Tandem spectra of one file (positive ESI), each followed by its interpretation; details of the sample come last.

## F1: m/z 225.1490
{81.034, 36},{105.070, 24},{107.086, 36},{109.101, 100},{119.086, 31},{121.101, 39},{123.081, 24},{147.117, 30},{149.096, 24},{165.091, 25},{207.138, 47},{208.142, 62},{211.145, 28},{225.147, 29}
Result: Ion C13H21O3+, likely [M+H]+ of C13H20O3; structure open. Eluted at 407 s.
Peak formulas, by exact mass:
  225.147 = C13H21O3+ precursor
  207.138 = C13H19O2+ (H2O lost)
  165.091 = C10H13O2+ (C3H8O lost)
  149.096 = C10H13O+ (C3H8O2 lost)
  147.117 = C11H15+ (C2H6O3 lost)
  123.081 = C8H11O+ (C5H10O2 lost)
  121.101 = C9H13+ (C4H8O3 lost)
  119.086 = C9H11+ (C4H10O3 lost)
  109.101 = C8H13+ (C5H8O3 lost)
  107.086 = C8H11+ (C5H10O3 lost)
  105.070 = C8H9+ (C5H12O3 lost)
  81.034 = C5H5O+ (C8H16O2 lost)

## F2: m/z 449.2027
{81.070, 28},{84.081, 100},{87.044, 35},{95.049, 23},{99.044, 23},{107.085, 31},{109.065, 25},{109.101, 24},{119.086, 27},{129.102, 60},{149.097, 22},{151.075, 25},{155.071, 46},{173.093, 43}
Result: Small ions: 155.071 C8H11O3+, 149.097 C10H13O+, 129.102 C6H13N2O+, 119.086 C9H11+, 109.101 C8H13+, 109.065 C7H9O+, 107.085 C8H11+, 99.044 C5H7O2+, 95.049 C6H7O+, 87.044 C4H7O2+, 84.081 C5H10N+, 81.070 C6H9+. Eluted at 435 s.

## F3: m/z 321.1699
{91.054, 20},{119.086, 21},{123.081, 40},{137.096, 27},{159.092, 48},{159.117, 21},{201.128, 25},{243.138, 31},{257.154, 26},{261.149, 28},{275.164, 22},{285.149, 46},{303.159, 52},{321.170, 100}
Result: Ion C18H25O5+, likely [M+H]+ of C18H24O5; structure open. Eluted at 412 s.
Peak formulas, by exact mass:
  321.170 = C18H25O5+ precursor
  303.159 = C18H23O4+ (H2O lost)
  285.149 = C18H21O3+ (2 H2O lost)
  275.164 = C17H23O3+ (CH2O2 lost)
  261.149 = C16H21O3+ (C2H4O2 lost)
  257.154 = C17H21O2+ (CH2O2 + H2O lost)
  243.138 = C16H19O2+ (C2H6O3 lost)
  201.128 = C14H17O+ (C4H8O4 lost)
  159.117 = C12H15+ (C6H10O5 lost)
  137.096 = C9H13O+ (C9H12O4 lost)
  123.081 = C8H11O+ (C10H14O4 lost)
  119.086 = C9H11+
  91.054 = C7H7+

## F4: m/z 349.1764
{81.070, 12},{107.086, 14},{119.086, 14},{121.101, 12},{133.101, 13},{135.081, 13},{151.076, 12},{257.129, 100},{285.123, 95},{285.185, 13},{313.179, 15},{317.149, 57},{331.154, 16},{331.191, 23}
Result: Ion C18H25N2O5+, likely [M+H]+ of C18H24N2O5; structure open. Eluted at 423 s.
Peak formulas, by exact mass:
  317.149 = C17H21N2O4+ (CH4O lost)
  285.123 = C16H17N2O3+ (C2H8O2 lost)
  257.129 = C15H17N2O2+ (C3H8O3 lost)
  151.076 = C9H11O2+ (C9H14N2O3 lost)
  135.081 = C9H11O+
  133.101 = C10H13+
  121.101 = C9H13+
  119.086 = C9H11+
  107.086 = C8H11+
  81.070 = C6H9+

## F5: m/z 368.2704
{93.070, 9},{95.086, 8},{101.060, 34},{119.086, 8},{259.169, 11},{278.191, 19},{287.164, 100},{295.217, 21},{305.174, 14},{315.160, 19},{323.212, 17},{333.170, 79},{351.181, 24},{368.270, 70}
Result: Losses from the precursor: C2H7N to 323.212. Small ions: 119.086 C9H11+, 101.060 C5H9O2+, 95.086 C7H11+, 93.070 C7H9+. Eluted at 422 s.

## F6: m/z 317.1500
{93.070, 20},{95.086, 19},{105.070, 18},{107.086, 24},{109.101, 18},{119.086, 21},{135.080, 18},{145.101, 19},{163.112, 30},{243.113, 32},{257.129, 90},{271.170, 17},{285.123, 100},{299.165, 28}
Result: Ion C17H21N2O4+, likely [M+H]+ of C17H20N2O4; structure open. A better scan would help confirm this. Eluted at 418 s.
Peak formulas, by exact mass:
  285.123 = C16H17N2O3+ (CH4O lost)
  257.129 = C15H17N2O2+ (C2H4O2 lost)
  243.113 = C14H15N2O2+ (C3H6O2 lost)
  163.112 = C11H15O+ (C6H6N2O3 lost)
  145.101 = C11H13+ (C6H8N2O4 lost)
  135.080 = C9H11O+ (C8H10N2O3 lost)
  119.086 = C9H11+ (C8H10N2O4 lost)
  109.101 = C8H13+
  107.086 = C8H11+
  105.070 = C8H9+
  95.086 = C7H11+
  93.070 = C7H9+

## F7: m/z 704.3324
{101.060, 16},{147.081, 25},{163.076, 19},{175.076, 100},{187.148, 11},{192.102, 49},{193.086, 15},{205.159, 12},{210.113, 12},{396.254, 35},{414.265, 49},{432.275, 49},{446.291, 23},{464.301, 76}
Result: Ranked ion formulas (unconfirmed): C33H54NO13S+ (100% of fragment height). Small ions: 101.060 C5H9O2+. Eluted at 439 s.

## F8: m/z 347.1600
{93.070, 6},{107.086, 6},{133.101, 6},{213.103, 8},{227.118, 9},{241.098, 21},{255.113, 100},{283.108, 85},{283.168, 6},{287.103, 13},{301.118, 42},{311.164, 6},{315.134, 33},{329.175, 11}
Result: Ion C18H23N2O5+, likely [M+H]+ of C18H22N2O5; structure open. Eluted at 431 s.
Peak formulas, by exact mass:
  315.134 = C17H19N2O4+ (CH4O lost)
  301.118 = C16H17N2O4+ (C2H6O lost)
  287.103 = C15H15N2O4+ (C3H8O lost)
  283.108 = C16H15N2O3+ (C2H8O2 lost)
  255.113 = C15H15N2O2+ (C3H8O3 lost)
  241.098 = C14H13N2O2+ (C4H10O3 lost)
  227.118 = C14H15N2O+ (C4H8O4 lost)
  213.103 = C13H13N2O+ (C5H10O4 lost)
  133.101 = C10H13+
  107.086 = C8H11+
  93.070 = C7H9+

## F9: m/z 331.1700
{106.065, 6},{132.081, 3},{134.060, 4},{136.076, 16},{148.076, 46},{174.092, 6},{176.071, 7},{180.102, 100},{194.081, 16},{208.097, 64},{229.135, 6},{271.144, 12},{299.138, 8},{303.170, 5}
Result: Small ions: 136.076 C8H10NO+, 106.065 C7H8N+. Eluted at 415 s.

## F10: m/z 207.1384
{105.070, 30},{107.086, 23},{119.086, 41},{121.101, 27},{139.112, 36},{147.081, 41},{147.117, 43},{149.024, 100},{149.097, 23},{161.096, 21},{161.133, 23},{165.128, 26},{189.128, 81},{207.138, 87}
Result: The ion is C13H19O2+. Eluted at 436 s.
Peak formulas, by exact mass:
  207.138 = C13H19O2+ precursor
  189.128 = C13H17O+ (H2O lost)
  165.128 = C11H17O+ (C2H2O lost)
  161.133 = C12H17+ (CH2O2 lost)
  161.096 = C11H13O+ (C2H6O lost)
  149.097 = C10H13O+ (C3H6O lost)
  147.117 = C11H15+ (C2H4O2 lost)
  147.081 = C10H11O+ (C3H8O lost)
  139.112 = C9H15O+ (C4H4O lost)
  121.101 = C9H13+ (C4H6O2 lost)
  119.086 = C9H11+ (C4H8O2 lost)
  107.086 = C8H11+ (C5H8O2 lost)
  105.070 = C8H9+ (C5H10O2 lost)

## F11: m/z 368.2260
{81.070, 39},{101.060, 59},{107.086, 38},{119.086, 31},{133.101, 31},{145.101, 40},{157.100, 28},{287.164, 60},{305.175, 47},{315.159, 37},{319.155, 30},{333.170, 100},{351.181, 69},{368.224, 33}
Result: Small ions: 145.101 C11H13+, 133.101 C10H13+, 119.086 C9H11+, 107.086 C8H11+, 101.060 C5H9O2+, 81.070 C6H9+. Eluted at 439 s.

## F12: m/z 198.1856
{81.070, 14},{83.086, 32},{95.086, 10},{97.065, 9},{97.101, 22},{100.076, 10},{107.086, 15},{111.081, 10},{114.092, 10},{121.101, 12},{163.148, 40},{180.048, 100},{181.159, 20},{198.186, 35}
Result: The ion is C12H24NO+. Eluted at 405 s.
Peak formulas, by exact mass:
  198.186 = C12H24NO+ precursor
  181.159 = C12H21O+ (NH3 lost)
  163.148 = C12H19+ (H2O + NH3 lost)
  121.101 = C9H13+ (C3H11NO lost)
  114.092 = C6H12NO+ (C6H12 lost)
  111.081 = C7H11O+ (C5H13N lost)
  107.086 = C8H11+ (C4H13NO lost)
  100.076 = C5H10NO+ (C7H14 lost)
  97.101 = C7H13+ (C5H11NO lost)
  97.065 = C6H9O+ (C6H15N lost)
  95.086 = C7H11+ (C5H13NO lost)
  83.086 = C6H11+ (C6H13NO lost)
  81.070 = C6H9+ (C6H15NO lost)

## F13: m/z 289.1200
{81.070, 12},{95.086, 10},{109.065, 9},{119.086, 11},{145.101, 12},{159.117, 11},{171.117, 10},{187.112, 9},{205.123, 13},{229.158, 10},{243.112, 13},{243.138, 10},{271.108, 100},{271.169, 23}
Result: Likely calcium adduct ion: CaC12H22N2O2Na+. Eluted at 419 s.

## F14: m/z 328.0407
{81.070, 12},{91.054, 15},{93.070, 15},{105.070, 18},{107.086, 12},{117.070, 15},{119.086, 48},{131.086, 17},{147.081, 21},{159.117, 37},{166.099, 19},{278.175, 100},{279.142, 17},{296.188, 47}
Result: Small ions: 119.086 C9H11+, 117.070 C9H9+, 107.086 C8H11+, 105.070 C8H9+, 93.070 C7H9+, 91.054 C7H7+, 81.070 C6H9+. Eluted at 413 s.

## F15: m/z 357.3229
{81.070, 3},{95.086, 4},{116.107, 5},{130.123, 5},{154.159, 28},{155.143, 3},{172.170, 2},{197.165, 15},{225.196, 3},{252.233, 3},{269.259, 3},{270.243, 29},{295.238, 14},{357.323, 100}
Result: Ranked ion formulas (unconfirmed): C19H41N4O2+ (92% of fragment height). Small ions: 172.170 C10H22NO+, 155.143 C10H19O+, 154.159 C10H20N+, 130.123 C7H16NO+, 116.107 C6H14NO+, 95.086 C7H11+, 81.070 C6H9+. Eluted at 417 s.

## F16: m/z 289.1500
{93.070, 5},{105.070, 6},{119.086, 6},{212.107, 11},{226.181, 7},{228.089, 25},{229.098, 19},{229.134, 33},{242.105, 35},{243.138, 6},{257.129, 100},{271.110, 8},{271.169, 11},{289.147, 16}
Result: Unassigned. Eluted at 439 s.

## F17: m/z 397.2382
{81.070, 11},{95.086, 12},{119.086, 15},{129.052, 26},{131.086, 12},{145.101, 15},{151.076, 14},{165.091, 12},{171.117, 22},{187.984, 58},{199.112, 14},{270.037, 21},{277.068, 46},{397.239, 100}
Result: Best ion formula, uncertain: C25H33O4+. Eluted at 423 s.
Chance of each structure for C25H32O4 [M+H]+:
  Melengestrol acetate, C=C1CC2C3C=C(C)C4=CC(=O)CCC4(C)C3CCC2(C)C1(OC(C)=O)C(C)=O 32%
  CC1(C)C(=O)C=CC2(C)C3CCC4(C)C(c5ccoc5)CC5OC54C3C(O)CC12 9%
  CC(=O)OC1(C(C)=O)C(C)CC2C3C=C(C)C4=CC(=O)C=CC4(C)C3CCC21C 5%
  something else 54%
Peak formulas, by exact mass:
  397.239 = C25H33O4+ precursor
  199.112 = C14H15O+ (C11H18O3 lost)
  171.117 = C13H15+
  165.091 = C10H13O2+
  151.076 = C9H11O2+
  145.101 = C11H13+
  131.086 = C10H11+
  119.086 = C9H11+
  95.086 = C7H11+
  81.070 = C6H9+

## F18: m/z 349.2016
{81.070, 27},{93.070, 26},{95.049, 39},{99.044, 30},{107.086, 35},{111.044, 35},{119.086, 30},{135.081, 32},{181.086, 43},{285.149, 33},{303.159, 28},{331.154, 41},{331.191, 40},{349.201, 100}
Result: Ion C20H29O5+, likely [M+H]+ of C20H28O5; structure open. Eluted at 412 s.
Peak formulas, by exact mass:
  349.201 = C20H29O5+ precursor
  331.191 = C20H27O4+ (H2O lost)
  303.159 = C18H23O4+ (C2H6O lost)
  285.149 = C18H21O3+ (C2H8O2 lost)
  181.086 = C10H13O3+ (C10H16O2 lost)
  135.081 = C9H11O+
  119.086 = C9H11+
  111.044 = C6H7O2+
  107.086 = C8H11+
  99.044 = C5H7O2+
  95.049 = C6H7O+
  93.070 = C7H9+
  81.070 = C6H9+

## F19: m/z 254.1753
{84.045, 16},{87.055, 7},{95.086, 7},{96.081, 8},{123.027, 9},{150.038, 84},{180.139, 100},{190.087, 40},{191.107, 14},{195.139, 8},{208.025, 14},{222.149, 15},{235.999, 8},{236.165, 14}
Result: Ion C14H24NO3+, likely [M+H]+ of C14H23NO3; structure open. Eluted at 424 s.
Peak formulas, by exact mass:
  236.165 = C14H22NO2+ (H2O lost)
  222.149 = C13H20NO2+ (CH4O lost)
  195.139 = C12H19O2+ (C2H5NO lost)
  191.107 = C12H15O2+ (C2H9NO lost)
  180.139 = C11H18NO+ (C3H6O2 lost)
  96.081 = C6H10N+ (C8H14O3 lost)
  95.086 = C7H11+ (C7H13NO3 lost)
  84.045 = C4H6NO+ (C10H18O2 lost)

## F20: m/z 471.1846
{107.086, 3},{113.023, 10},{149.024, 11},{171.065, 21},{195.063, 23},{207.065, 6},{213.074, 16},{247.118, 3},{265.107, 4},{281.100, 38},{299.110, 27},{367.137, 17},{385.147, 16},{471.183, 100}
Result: [M+Na]+ of C20H32O11, probably CC(O)CC(=O)OC(C)CC(=O)OC(C)CC(=O)OC(C)CC(=O)OC(C)CC(=O)O. Class: Carboxylic acids and derivatives. Eluted at 435 s.
Chance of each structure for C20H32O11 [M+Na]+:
  CC(O)CC(=O)OC(C)CC(=O)OC(C)CC(=O)OC(C)CC(=O)OC(C)CC(=O)O 74%
  something else 26%
Peak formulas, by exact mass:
  471.183 = C20H32NaO11+ precursor
  385.147 = C16H26NaO9+ (C4H6O2 lost)
  367.137 = C16H24NaO8+ (C4H8O3 lost)
  299.110 = C12H20NaO7+ (C8H12O4 lost)
  281.100 = C12H18NaO6+ (C8H14O5 lost)
  265.107 = C14H17O5+
  247.118 = C11H19O6+
  213.074 = C8H14NaO5+
  207.065 = C11H11O4+
  195.063 = C8H12NaO4+
  171.065 = C8H11O4+
  149.024 = C8H5O3+
  113.023 = C5H5O3+
  107.086 = C8H11+

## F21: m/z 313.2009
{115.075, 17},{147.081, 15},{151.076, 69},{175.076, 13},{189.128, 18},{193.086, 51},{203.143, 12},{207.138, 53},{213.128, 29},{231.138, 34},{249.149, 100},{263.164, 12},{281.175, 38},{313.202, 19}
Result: Ion C17H29O5+, likely [M+H]+ of C17H28O5; structure open. Eluted at 433 s.
Chance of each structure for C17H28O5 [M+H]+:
  Arteether, CCOC1OC2OC3(C)CCC4C(C)CCC(C1C)C24OO3 11%
  methyl 9-(2-methoxy-3,4-dimethyl-5-oxofuran-2-yl)nonanoate, COC(=O)CCCCCCCCC1(OC)OC(=O)C(C)=C1C 10%
  something else 79%
Peak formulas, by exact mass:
  313.202 = C17H29O5+ precursor
  281.175 = C16H25O4+ (CH4O lost)
  263.164 = C16H23O3+ (CH6O2 lost)
  249.149 = C15H21O3+ (C2H8O2 lost)
  231.138 = C15H19O2+ (C2H10O3 lost)
  213.128 = C15H17O+ (C2H12O4 lost)
  207.138 = C13H19O2+ (C4H10O3 lost)
  203.143 = C14H19O+ (C3H10O4 lost)
  151.076 = C9H11O2+ (C8H18O3 lost)
  147.081 = C10H11O+ (C7H18O4 lost)
  115.075 = C6H11O2+ (C11H18O3 lost)

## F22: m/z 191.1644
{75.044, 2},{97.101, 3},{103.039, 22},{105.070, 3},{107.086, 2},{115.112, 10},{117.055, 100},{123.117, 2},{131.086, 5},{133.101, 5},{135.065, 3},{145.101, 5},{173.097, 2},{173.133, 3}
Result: The ion is C10H23O3+. A better scan would help confirm this. Some main peaks are unassigned, so the spectrum may be mixed. Eluted at 414 s.

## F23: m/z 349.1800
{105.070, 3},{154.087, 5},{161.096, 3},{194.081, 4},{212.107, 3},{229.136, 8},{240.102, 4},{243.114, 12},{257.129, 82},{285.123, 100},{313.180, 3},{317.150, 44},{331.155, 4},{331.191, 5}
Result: Likely metal adduct ion. Eluted at 417 s.

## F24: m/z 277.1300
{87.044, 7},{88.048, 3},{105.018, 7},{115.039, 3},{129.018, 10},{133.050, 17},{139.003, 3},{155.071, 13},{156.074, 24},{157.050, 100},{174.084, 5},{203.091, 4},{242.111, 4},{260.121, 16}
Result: Tentatively Triethyl citrate, CCOC(=O)CC(O)(CC(=O)OCC)C(=O)OCC or a related isomer (C12H20O7, [M+H]+). Eluted at 410 s.
Chance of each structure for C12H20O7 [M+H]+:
  Triethyl citrate, CCOC(=O)CC(O)(CC(=O)OCC)C(=O)OCC 20%
  something else 80%
Peak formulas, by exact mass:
  157.050 = C7H9O4+ (C5H12O3 lost)
  155.071 = C8H11O3+ (C4H10O4 lost)
  133.050 = C5H9O4+ (C7H12O3 lost)
  129.018 = C5H5O4+ (C7H16O3 lost)
  105.018 = C3H5O4+ (C9H16O3 lost)
  87.044 = C4H7O2+ (C8H14O5 lost)

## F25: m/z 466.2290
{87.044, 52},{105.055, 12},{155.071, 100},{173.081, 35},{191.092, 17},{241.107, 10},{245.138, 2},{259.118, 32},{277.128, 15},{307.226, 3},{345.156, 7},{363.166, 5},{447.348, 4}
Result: [M+NH4]+ of C20H32O11, probably CC(O)CC(=O)OC(C)CC(=O)OC(C)CC(=O)OC(C)CC(=O)OC(C)CC(=O)O. Class: Carboxylic acids and derivatives. Eluted at 434 s.
Chance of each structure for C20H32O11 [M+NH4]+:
  CC(O)CC(=O)OC(C)CC(=O)OC(C)CC(=O)OC(C)CC(=O)OC(C)CC(=O)O 74%
  something else 26%
Peak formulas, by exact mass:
  363.166 = C16H27O9+ (C4H9NO2 lost)
  345.156 = C16H25O8+ (C4H11NO3 lost)
  277.128 = C12H21O7+ (C8H15NO4 lost)
  259.118 = C12H19O6+
  241.107 = C12H17O5+
  191.092 = C8H15O5+
  173.081 = C8H13O4+
  155.071 = C8H11O3+
  105.055 = C4H9O3+
  87.044 = C4H7O2+

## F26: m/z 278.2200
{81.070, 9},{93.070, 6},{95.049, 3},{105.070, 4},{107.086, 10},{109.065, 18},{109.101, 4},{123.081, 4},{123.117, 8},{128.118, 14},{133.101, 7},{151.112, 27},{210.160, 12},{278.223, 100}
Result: Small ions: 128.118 C6H14N3+, 123.117 C9H15+, 109.101 C8H13+, 81.070 C6H9+. Eluted at 431 s.

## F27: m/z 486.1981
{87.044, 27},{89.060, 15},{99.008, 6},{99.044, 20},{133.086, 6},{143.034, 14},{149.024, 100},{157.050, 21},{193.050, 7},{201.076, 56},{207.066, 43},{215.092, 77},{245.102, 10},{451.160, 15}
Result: Best ion formula, uncertain: C22H32NO11+. This spectrum alone may not be enough to confirm it. Eluted at 436 s.
Peak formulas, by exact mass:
  451.160 = C22H27O10+ (H2O + NH3 lost)
  245.102 = C11H17O6+
  215.092 = C10H15O5+
  207.066 = C11H11O4+
  201.076 = C9H13O5+
  193.050 = C10H9O4+
  157.050 = C7H9O4+
  149.024 = C8H5O3+
  143.034 = C6H7O4+
  133.086 = C6H13O3+
  99.044 = C5H7O2+
  99.008 = C4H3O3+
  89.060 = C4H9O2+
  87.044 = C4H7O2+

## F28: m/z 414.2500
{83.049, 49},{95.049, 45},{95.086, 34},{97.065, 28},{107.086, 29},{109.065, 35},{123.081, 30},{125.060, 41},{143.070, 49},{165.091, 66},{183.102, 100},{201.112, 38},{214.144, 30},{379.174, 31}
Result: Ion C21H36NO7+, likely [M+H]+ of C21H35NO7; structure open. Eluted at 416 s.
Peak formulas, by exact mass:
  214.144 = C11H20NO3+
  201.112 = C10H17O4+
  183.102 = C10H15O3+
  165.091 = C10H13O2+
  143.070 = C7H11O3+
  125.060 = C7H9O2+
  123.081 = C8H11O+
  109.065 = C7H9O+
  107.086 = C8H11+
  97.065 = C6H9O+
  95.086 = C7H11+
  95.049 = C6H7O+
  83.049 = C5H7O+

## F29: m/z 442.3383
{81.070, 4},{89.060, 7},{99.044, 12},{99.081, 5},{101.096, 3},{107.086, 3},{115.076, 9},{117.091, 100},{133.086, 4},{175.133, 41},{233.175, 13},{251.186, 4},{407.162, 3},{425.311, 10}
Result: [M+NH4]+ of C21H44O8; probably PPG (7), CC(O)COC(C)COC(C)COC(C)COC(C)COC(C)COC(C)CO or a near isomer. Eluted at 422 s.
Chance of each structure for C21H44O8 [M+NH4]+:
  PPG (7), CC(O)COC(C)COC(C)COC(C)COC(C)COC(C)COC(C)CO 43%
  OCCCOCCCOCCCOCCCOCCCOCCCOCCCO 10%
  CC(O)COCC(C)OCC(C)OCC(C)OCC(C)OCC(C)OCC(C)O 7%
  something else 40%
Peak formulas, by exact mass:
  425.311 = C21H45O8+ (NH3 lost)
  251.186 = C12H27O5+ (C9H21NO3 lost)
  233.175 = C12H25O4+
  175.133 = C9H19O3+
  117.091 = C6H13O2+
  115.076 = C6H11O2+
  99.081 = C6H11O+
  99.044 = C5H7O2+
  89.060 = C4H9O2+

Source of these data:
Source given for the study: environmental samples
Instrument: Q Exactive
Sample: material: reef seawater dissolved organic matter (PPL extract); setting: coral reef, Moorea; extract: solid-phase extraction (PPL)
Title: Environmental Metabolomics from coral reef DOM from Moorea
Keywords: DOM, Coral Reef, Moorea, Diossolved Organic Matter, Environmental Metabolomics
